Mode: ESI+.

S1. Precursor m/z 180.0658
93.073:6 103.107:6 104.887:5 104.952:5 105.033:100[C7H5O+] 105.056:6 106.037:7 134.092:5 147.116:6 153.054:5[C8H9O3+] 162.048:4 180.066:35[C9H10NO3+ precursor]
Annotation: Composition C9H10NO3+; not identified further. This scan alone may not settle the call. Confidence 0.98. RT = 2.0 min

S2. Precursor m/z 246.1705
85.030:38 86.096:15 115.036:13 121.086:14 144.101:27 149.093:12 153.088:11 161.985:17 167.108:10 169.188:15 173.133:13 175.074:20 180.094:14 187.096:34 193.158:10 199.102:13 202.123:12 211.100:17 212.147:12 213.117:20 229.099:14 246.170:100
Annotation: Tentative composition C12H24NO4+. Some main peaks are unassigned, so the spectrum may be mixed. RT = 2.1 min

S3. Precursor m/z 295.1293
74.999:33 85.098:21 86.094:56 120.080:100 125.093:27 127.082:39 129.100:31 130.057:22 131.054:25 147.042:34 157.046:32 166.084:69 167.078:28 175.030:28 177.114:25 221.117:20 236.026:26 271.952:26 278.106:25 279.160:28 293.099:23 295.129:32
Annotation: Tentatively Glutamylphenylalanine, NC(CCC(=O)NC(Cc1ccccc1)C(=O)O)C(=O)O or a related isomer (C14H18N2O5, [M+H]+). RT = 2.0 min

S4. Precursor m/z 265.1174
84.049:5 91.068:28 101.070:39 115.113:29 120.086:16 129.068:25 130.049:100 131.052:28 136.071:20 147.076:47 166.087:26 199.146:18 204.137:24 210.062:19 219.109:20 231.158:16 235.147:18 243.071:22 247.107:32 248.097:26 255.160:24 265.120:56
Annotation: Tentatively Phenylacetylglutamine, NC(=O)CCC(NC(=O)Cc1ccccc1)C(=O)O or a related isomer (C13H16N2O4, [M+H]+). RT = 2.2 min

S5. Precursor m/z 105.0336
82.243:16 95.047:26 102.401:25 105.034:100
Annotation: Tentative composition C7H5O+. May be an in-source fragment. RT = 2.1 min

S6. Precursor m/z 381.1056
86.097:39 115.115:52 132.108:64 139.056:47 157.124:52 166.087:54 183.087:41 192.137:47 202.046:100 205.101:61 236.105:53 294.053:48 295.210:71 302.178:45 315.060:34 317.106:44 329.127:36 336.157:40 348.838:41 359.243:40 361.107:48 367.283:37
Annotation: Tentative composition C18H18N2NaO6+. Another ion of the same compound would help confirm this. Some main peaks are unassigned, so the spectrum may be mixed. RT = 2.1 min

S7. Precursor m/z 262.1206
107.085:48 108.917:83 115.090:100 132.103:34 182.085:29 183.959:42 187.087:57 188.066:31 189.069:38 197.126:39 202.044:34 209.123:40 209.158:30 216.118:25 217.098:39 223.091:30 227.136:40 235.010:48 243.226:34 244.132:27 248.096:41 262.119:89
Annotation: Tentative composition C13H16N3O3+. This scan alone may not settle the call. Some main peaks are unassigned, so the spectrum may be mixed. RT = 2.1 min

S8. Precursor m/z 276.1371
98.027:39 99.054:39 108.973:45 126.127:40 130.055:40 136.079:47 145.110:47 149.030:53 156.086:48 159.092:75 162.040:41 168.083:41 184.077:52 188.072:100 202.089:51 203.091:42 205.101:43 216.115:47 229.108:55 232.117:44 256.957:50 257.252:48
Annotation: Losses from the precursor: C2H4O2 to 216.115. Small ions: 126.127 C8H16N+. RT = 2.1 min

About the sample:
Organism or sample type: Homo sapiens
Instrument: maXis
Time: week 9
Treatment: personal products resumed
Clinical group: healthy
Method: C18 positive ESI, maXis Q-TOF
Material: skin swab, Foot
Study: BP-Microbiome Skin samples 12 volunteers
